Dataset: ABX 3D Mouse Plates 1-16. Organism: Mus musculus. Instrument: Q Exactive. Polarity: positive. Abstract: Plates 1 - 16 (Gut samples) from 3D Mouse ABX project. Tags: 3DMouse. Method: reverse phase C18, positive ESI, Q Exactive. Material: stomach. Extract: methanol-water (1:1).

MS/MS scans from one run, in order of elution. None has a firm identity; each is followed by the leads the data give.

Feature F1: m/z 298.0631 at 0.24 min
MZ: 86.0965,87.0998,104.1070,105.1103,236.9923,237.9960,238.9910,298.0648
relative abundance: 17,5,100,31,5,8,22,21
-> Low-mass fragments fit 86.0965 C5H12N+. Formula: undetermined. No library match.

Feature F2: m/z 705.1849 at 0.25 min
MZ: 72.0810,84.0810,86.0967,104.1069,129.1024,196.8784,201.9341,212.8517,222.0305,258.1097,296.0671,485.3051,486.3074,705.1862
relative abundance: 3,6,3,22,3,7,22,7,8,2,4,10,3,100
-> Low-mass fragments fit 104.1069 C5H14NO+, 86.0967 C5H12N+, 84.0810 C5H10N+, 72.0810 C4H10N+. Formula: undetermined. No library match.

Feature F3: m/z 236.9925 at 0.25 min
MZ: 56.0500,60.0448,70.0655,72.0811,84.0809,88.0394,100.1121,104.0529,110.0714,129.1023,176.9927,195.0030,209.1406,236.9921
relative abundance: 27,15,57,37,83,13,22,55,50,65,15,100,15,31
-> Low-mass fragments fit 88.0394 C3H6NO2+, 56.0500 C3H6N+. Formula: undetermined. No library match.

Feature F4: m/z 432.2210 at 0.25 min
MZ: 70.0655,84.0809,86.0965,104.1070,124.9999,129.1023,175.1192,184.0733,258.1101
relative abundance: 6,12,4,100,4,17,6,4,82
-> Low-mass fragments fit 104.1070 C5H14NO+, 84.0809 C5H10N+, 70.0655 C4H8N+. Formula: undetermined. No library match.

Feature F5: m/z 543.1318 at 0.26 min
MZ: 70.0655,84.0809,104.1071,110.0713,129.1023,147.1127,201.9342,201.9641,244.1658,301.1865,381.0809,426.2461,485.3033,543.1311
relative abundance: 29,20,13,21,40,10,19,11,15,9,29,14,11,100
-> Precursor loses C6H10O5 to 381.0809. Low-mass fragments fit 147.1127 C6H15N2O2+, 110.0713 C5H8N3+, 104.1071 C5H14NO+, 84.0809 C5H10N+, 70.0655 C4H8N+. Formula: undetermined. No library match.

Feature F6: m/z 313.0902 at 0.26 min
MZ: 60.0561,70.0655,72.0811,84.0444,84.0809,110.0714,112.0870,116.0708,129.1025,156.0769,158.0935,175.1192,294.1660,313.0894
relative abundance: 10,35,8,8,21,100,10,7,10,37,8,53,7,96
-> Low-mass fragments fit 156.0769 C6H10N3O2+, 116.0708 C5H10NO2+, 112.0870 C5H10N3+, 110.0714 C5H8N3+, 84.0809 C5H10N+, 84.0444 C4H6NO+, 72.0811 C4H10N+, 70.0655 C4H8N+. Formula: undetermined. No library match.

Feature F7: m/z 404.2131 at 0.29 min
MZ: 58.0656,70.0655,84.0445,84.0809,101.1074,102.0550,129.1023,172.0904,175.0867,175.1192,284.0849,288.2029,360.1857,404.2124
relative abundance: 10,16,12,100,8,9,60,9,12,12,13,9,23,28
annotation: C3H8N+,C4H8N+,C4H6NO+,C5H10N+,C5H13N2+,C4H8NO2+,-,-,C10H11N2O+,C6H15N4O2+,-,C12H26N5O3+,-,precursor
-> Ion formula probably C16H30N5O7+. A better scan would help confirm this.
Candidates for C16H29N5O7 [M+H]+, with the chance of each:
- 0.09 CC(NC(=O)C(N)C(C)C)C(=O)NC(CCC(N)=O)C(=O)NC(CO)C(=O)O
- 0.04 CC(NC(=O)C(N)CCC(N)=O)C(=O)NC(C(=O)NC(CO)C(=O)O)C(C)C (in silico)
- 0.87 not listed

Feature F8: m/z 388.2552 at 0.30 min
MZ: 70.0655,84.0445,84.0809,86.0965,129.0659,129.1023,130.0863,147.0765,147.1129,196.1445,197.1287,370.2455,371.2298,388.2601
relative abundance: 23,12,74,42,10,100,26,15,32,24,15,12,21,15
annotation: C4H8N+,C4H6NO+,C5H10N+,C5H12N+,C5H9N2O2+,-,C6H12NO2+,C5H11N2O3+,C6H15N2O2+,C10H18N3O+,C10H17N2O2+,C17H32N5O4+ (H2O lost),C17H31N4O5+ (NH3 lost),precursor
-> C17H34N5O5+; most likely C17H33N5O5 as [M+H]+. No structure assigned.
Candidates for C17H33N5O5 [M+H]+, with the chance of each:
- 0.16 glutaminylisoleucyllysine, CCC(C)C(NC(=O)C(N)CCC(N)=O)C(=O)NC(CCCCN)C(=O)O
- 0.14 glutaminylleucyllysine, CC(C)CC(NC(=O)C(N)CCC(N)=O)C(=O)NC(CCCCN)C(=O)O
- 0.70 not listed

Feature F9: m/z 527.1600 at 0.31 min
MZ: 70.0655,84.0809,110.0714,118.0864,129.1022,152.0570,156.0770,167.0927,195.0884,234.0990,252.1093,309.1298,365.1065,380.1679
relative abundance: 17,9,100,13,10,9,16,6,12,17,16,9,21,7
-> Precursor loses C6H10O5 to 365.1065. Low-mass fragments fit 118.0864 C5H12NO2+, 110.0714 C5H8N3+, 84.0809 C5H10N+, 70.0655 C4H8N+. Formula: undetermined. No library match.

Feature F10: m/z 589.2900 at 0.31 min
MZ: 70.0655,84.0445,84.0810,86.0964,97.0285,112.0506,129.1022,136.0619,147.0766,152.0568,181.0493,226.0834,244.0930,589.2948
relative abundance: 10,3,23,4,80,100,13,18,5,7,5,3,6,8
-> Low-mass fragments fit 147.0766 C5H11N2O3+, 136.0619 C5H6N5+, 112.0506 C4H6N3O+, 97.0285 C5H5O2+, 84.0810 C5H10N+, 70.0655 C4H8N+. Formula: undetermined. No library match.

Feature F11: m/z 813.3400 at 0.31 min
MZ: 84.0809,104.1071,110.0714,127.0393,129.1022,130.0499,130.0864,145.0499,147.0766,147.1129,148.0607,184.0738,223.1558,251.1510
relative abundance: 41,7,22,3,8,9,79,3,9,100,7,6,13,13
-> Low-mass fragments fit 147.1129 C6H15N2O2+, 147.0766 C5H11N2O3+, 130.0864 C6H12NO2+, 130.0499 C5H8NO3+, 110.0714 C5H8N3+, 104.1071 C5H14NO+, 84.0809 C5H10N+. Formula: undetermined. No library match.

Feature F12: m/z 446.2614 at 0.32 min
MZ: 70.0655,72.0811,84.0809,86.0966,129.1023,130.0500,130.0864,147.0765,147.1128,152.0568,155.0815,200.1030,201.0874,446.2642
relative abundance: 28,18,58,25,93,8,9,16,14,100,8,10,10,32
annotation: C4H8N+,C4H10N+,C5H10N+,C5H12N+,-,C5H8NO3+,C6H12NO2+,C5H11N2O3+,C6H15N2O2+,C5H6N5O+,C7H11N2O2+,C8H14N3O3+,C8H13N2O4+,precursor
-> C19H36N5O7+; most likely C19H35N5O7 as [M+H]+. No structure assigned.

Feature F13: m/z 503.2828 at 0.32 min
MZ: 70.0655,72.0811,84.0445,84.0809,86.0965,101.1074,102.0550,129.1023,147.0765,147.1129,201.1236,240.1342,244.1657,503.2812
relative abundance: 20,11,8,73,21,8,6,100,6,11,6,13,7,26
annotation: C4H8N+,C4H10N+,C4H6NO+,C5H10N+,C5H12N+,C5H13N2+,C4H8NO2+,-,C5H11N2O3+,C6H15N2O2+,C9H17N2O3+,C11H18N3O3+,C11H22N3O3+,precursor
-> Ion formula probably C21H39N6O8+. This ion alone may not settle the call.

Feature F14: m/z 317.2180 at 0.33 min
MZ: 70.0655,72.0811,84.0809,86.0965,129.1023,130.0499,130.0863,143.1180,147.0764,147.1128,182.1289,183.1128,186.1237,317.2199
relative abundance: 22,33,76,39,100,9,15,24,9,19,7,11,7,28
annotation: C4H8N+,C4H10N+,C5H10N+,C5H12N+,-,C5H8NO3+,C6H12NO2+,C7H15N2O+,C5H11N2O3+,C6H15N2O2+,C9H16N3O+,C9H15N2O2+,C8H16N3O2+,precursor
-> Tentatively isoleucylglycyllysine, CCC(C)C(N)C(=O)NCC(=O)NC(CCCCN)C(=O)O or a related isomer (C14H28N4O4, [M+H]+). Class: Polypeptides.
Candidates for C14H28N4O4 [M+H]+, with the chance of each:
- 0.15 leucylglycyllysine, CC(C)CC(N)C(=O)NCC(=O)NC(CCCCN)C(=O)O
- 0.06 isoleucylglycyllysine, CCC(C)C(N)C(=O)NCC(=O)NC(CCCCN)C(=O)O
- 0.79 not listed

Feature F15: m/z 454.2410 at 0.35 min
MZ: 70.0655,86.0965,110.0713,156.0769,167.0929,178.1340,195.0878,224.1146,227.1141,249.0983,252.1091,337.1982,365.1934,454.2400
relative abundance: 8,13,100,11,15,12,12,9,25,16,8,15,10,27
annotation: C4H8N+,C5H12N+,C5H8N3+,C6H10N3O2+,C7H11N4O+,C10H16N3+,C8H11N4O2+,C9H14N5O2+,C9H15N4O3+,C11H13N4O3+,C10H14N5O3+,C15H25N6O3+,C16H25N6O4+ (C3H7NO2 lost),precursor
-> C19H32N7O6+; most likely C19H31N7O6 as [M+H]+. No structure assigned.
Candidates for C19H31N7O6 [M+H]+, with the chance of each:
- 0.11 CC(C)CC(N)C(=O)NCC(=O)NCC(=O)NC(Cc1cnc[nH]1)C(=O)NC(C)C(=O)O (in silico)
- 0.03 CCC(C)C(N)C(=O)NCC(=O)NCC(=O)NC(Cc1cnc[nH]1)C(=O)NC(C)C(=O)O (in silico)
- 0.86 not listed

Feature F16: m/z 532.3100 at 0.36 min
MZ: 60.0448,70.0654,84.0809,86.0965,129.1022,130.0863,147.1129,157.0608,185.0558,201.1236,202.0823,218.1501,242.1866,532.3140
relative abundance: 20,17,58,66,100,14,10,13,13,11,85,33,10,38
annotation: C2H6NO+,C4H8N+,C5H10N+,C5H12N+,-,C6H12NO2+,C6H15N2O2+,C6H9N2O3+,C7H9N2O4+,C9H17N2O3+,C7H12N3O4+,C9H20N3O3+,C12H24N3O2+,precursor
-> Ion formula probably C22H42N7O8+.

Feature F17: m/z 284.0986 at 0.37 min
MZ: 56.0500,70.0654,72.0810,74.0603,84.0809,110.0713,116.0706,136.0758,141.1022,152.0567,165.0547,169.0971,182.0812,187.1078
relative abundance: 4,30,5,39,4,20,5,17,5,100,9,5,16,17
annotation: -,C4H8N+,C4H10N+,C3H8NO+,-,C5H8N3+,C5H10NO2+,C8H10NO+,C7H13N2O+,C5H6N5O+,-,C8H13N2O2+,-,-
-> C10H14N5O5+; most likely C10H13N5O5 as [M+H]+. No structure assigned.
Candidates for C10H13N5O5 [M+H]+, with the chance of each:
- 0.12 Guanosine, Nc1nc2c(ncn2C2OC(CO)C(O)C2O)c(=O)[nH]1
- 0.03 Crotonoside, Nc1nc(O)nc2c1ncn2C1OC(CO)C(O)C1O
- 0.85 not listed

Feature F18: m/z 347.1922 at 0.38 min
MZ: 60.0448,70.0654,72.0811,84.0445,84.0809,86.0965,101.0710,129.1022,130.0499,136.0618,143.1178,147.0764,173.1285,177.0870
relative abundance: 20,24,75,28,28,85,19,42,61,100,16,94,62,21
annotation: C2H6NO+,C4H8N+,C4H10N+,C4H6NO+,C5H10N+,C5H12N+,C4H9N2O+,-,C5H8NO3+,-,C7H15N2O+,C5H11N2O3+,C8H17N2O2+,C6H13N2O4+
-> Ion formula C14H27N4O6+; adduct and structure open.

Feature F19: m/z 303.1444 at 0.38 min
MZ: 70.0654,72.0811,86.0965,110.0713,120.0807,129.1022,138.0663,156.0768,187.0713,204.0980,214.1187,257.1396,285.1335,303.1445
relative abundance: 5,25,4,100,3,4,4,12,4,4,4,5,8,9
annotation: C4H8N+,C4H10N+,C5H12N+,C5H8N3+,-,-,C6H8N3O+,C6H10N3O2+,-,-,C9H16N3O3+ (C6H3N lost),C14H17N4O+ (CH2O2 lost),C15H17N4O2+ (H2O lost),precursor
-> Tentatively Histidinyl-Phenylalanine, NC(Cc1cnc[nH]1)C(=O)NC(Cc1ccccc1)C(=O)O or a related isomer (C15H18N4O3, [M+H]+). Class: Carboxylic acids and derivatives.
Candidates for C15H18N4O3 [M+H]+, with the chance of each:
- 0.34 Histidinyl-Phenylalanine, NC(Cc1cnc[nH]1)C(=O)NC(Cc1ccccc1)C(=O)O
- 0.05 Phe-his, NC(Cc1ccccc1)C(=O)NC(Cc1cnc[nH]1)C(=O)O
- 0.61 not listed

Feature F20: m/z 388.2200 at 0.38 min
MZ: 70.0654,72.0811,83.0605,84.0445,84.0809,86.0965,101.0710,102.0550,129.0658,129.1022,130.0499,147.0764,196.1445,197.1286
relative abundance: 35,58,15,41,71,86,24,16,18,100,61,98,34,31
annotation: C4H8N+,C4H10N+,C4H7N2+,C4H6NO+,C5H10N+,C5H12N+,C4H9N2O+,C4H8NO2+,C5H9N2O2+,-,C5H8NO3+,C5H11N2O3+,C10H18N3O+,C10H17N2O2+
-> Tentatively Gln-Leu-Gln, CC(C)CC(NC(=O)C(N)CCC(N)=O)C(=O)NC(CCC(N)=O)C(=O)O or a related isomer (C16H29N5O6, [M+H]+). Class: Polypeptides.
Candidates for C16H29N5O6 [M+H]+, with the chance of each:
- 0.15 Gln-Leu-Gln, CC(C)CC(NC(=O)C(N)CCC(N)=O)C(=O)NC(CCC(N)=O)C(=O)O
- 0.85 not listed

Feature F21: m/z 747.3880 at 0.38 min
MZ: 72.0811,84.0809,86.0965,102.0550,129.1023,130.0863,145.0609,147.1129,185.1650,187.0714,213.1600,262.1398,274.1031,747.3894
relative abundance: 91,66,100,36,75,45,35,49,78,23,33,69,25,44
annotation: C4H10N+,C5H10N+,C5H12N+,C4H8NO2+,-,C6H12NO2+,C5H9N2O3+,C6H15N2O2+,C10H21N2O+,C7H11N2O4+,C11H21N2O2+,C10H20N3O5+,C10H16N3O6+,precursor
-> Tentatively CC(C)CC(NC(=O)C(N)C(C)C)C(=O)NC(CO)C(=O)NCC(=O)NC(CCC(=O)O)C(=O)NC(CC(=O)O)C(=O)NC(CCCCN)C(=O)O or a related isomer (C31H54N8O13, [M+H]+).
Candidates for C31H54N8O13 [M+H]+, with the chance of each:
- 0.33 CC(C)CC(NC(=O)C(N)C(C)C)C(=O)NC(CO)C(=O)NCC(=O)NC(CCC(=O)O)C(=O)NC(CC(=O)O)C(=O)NC(CCCCN)C(=O)O
- 0.67 not listed

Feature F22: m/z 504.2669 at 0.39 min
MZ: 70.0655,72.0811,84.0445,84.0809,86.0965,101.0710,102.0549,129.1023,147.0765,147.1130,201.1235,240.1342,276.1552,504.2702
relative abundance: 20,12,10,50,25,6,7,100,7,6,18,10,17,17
annotation: C4H8N+,C4H10N+,C4H6NO+,C5H10N+,C5H12N+,C4H9N2O+,C4H8NO2+,-,C5H11N2O3+,C6H15N2O2+,C9H17N2O3+,C11H18N3O3+,C11H22N3O5+,precursor
-> C21H38N5O9+; most likely C21H37N5O9 as [M+H]+. No structure assigned.

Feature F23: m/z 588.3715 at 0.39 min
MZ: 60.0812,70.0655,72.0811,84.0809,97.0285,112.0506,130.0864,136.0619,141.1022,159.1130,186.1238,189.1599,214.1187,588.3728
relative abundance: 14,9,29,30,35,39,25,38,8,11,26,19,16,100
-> Low-mass fragments fit 159.1130 C7H15N2O2+, 136.0619 C5H6N5+, 130.0864 C6H12NO2+, 112.0506 C4H6N3O+, 97.0285 C5H5O2+, 84.0809 C5H10N+, 72.0811 C4H10N+, 70.0655 C4H8N+, 60.0812 C3H10N+. Formula: undetermined. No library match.

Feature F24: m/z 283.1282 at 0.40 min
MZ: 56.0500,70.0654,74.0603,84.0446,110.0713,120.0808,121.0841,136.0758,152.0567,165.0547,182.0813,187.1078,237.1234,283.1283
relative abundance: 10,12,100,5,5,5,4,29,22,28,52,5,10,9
annotation: C3H6N+,C4H8N+,C3H8NO+,C4H6NO+,-,C8H10N+,-,C8H10NO+,-,C9H9O3+,C9H12NO3+,C8H15N2O3+ (C5H4O2 lost),C12H17N2O3+ (CH2O2 lost),precursor
-> [M+H]+ of C13H18N2O5; probably Thr-Tyr, CC(O)C(N)C(=O)NC(Cc1ccc(O)cc1)C(=O)O or a near isomer.
Candidates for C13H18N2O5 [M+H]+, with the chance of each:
- 0.76 Thr-Tyr, CC(O)C(N)C(=O)NC(Cc1ccc(O)cc1)C(=O)O
- 0.24 not listed

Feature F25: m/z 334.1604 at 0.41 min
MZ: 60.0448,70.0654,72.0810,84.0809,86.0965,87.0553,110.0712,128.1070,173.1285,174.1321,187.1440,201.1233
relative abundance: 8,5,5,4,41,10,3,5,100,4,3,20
annotation: C2H6NO+,C4H8N+,C4H10N+,C5H10N+,C5H12N+,C3H7N2O+,-,C7H14NO+,C8H17N2O2+,-,-,C9H17N2O3+
-> C13H24N3O7+; most likely C13H23N3O7 as [M+H]+. No structure assigned.
Candidates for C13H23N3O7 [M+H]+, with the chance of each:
- 0.11 Ser-Leu-Asp, CC(C)CC(NC(=O)C(N)CO)C(=O)NC(CC(=O)O)C(=O)O
- 0.03 Ser-Ile-Asp, CCC(C)C(NC(=O)C(N)CO)C(=O)NC(CC(=O)O)C(=O)O
- 0.86 not listed

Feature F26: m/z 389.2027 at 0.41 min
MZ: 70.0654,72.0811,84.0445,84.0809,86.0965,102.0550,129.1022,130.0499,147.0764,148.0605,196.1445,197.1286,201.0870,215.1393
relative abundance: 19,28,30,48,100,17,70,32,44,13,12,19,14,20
annotation: C4H8N+,C4H10N+,C4H6NO+,C5H10N+,C5H12N+,C4H8NO2+,-,C5H8NO3+,C5H11N2O3+,C5H10NO4+,C10H18N3O+,C10H17N2O2+,C8H13N2O4+,C10H19N2O3+
-> C16H29N4O7+; most likely C16H28N4O7 as [M+H]+. No structure assigned. A better scan would help confirm this.
Candidates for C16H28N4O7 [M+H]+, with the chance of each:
- 0.05 Ile-Gln-Glu, CCC(C)C(N)C(=O)NC(CCC(N)=O)C(=O)NC(CCC(=O)O)C(=O)O
- 0.04 Leu-Gln-Glu, CC(C)CC(N)C(=O)NC(CCC(N)=O)C(=O)NC(CCC(=O)O)C(=O)O
- 0.03 Ile-Glu-Gln, CCC(C)C(N)C(=O)NC(CCC(=O)O)C(=O)NC(CCC(N)=O)C(=O)O
- 0.88 not listed

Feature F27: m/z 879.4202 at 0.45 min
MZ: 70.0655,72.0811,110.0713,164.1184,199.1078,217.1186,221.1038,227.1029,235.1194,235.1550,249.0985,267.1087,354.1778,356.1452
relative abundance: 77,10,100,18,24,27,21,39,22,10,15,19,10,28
annotation: C4H8N+,C4H10N+,C5H8N3+,C9H14N3+,C9H15N2O3+,C9H17N2O4+,C10H13N4O2+,C10H15N2O4+,C11H15N4O2+,-,C11H13N4O3+,-,-,-
-> C38H59N10O14+; most likely C38H58N10O14 as [M+H]+. No structure assigned. Class: Polypeptides.
Candidates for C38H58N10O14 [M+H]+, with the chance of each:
- 0.22 CC(NC(=O)C(N)C(C)C)C(=O)N1CCCC1C(=O)NC(CCC(=O)O)C(=O)NC(CCC(=O)O)C(=O)NC(Cc1cnc[nH]1)C(=O)N1CCCC1C(=O)NC(C(=O)O)C(C)O
- 0.78 not listed

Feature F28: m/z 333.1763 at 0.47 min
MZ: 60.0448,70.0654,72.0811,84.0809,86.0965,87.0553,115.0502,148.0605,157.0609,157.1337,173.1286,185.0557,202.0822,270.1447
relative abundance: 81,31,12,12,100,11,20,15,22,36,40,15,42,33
annotation: C2H6NO+,C4H8N+,C4H10N+,C5H10N+,C5H12N+,C3H7N2O+,C4H7N2O2+,C5H10NO4+,C6H9N2O3+,C8H17N2O+,C8H17N2O2+,C7H9N2O4+,C7H12N3O4+,C12H20N3O4+ (CH5NO2 lost)
-> Tentatively Leu-Asn-Ser, CC(C)CC(N)C(=O)NC(CC(N)=O)C(=O)NC(CO)C(=O)O or a related isomer (C13H24N4O6, [M+H]+).

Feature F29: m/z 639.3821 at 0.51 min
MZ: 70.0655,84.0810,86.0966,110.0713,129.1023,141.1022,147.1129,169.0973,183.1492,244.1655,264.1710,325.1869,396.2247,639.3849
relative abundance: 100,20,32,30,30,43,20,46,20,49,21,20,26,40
annotation: C4H8N+,C5H10N+,C5H12N+,C5H8N3+,-,C7H13N2O+,C6H15N2O2+,C8H13N2O2+,C10H19N2O+,C11H22N3O3+,C14H22N3O2+,-,C18H30N5O5+,precursor
-> Tentatively CC(C)CC(NC(=O)C1CCCN1C(=O)C(C)N)C(=O)NC(CC(N)=O)C(=O)N1CCCC1C(=O)NC(CCCCN)C(=O)O or a related isomer (C29H50N8O8, [M+H]+).
Candidates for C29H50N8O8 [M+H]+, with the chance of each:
- 0.18 CC(C)CC(NC(=O)C1CCCN1C(=O)C(C)N)C(=O)NC(CC(N)=O)C(=O)N1CCCC1C(=O)NC(CCCCN)C(=O)O
- 0.82 not listed
